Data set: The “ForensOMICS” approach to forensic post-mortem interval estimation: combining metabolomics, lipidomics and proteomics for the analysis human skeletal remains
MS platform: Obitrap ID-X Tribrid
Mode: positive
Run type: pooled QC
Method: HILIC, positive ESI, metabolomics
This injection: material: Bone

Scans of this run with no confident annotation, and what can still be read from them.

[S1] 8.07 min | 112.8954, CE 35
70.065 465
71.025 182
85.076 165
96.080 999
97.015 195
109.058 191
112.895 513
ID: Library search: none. No confident formula.

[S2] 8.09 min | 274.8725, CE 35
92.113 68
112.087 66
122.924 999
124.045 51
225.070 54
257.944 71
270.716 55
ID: Likely inorganic or metal-containing ion. Estimated probability 0.65.

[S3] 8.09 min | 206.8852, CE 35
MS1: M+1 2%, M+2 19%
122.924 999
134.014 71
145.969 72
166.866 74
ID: Likely inorganic or metal-containing ion. Estimated probability 0.65.
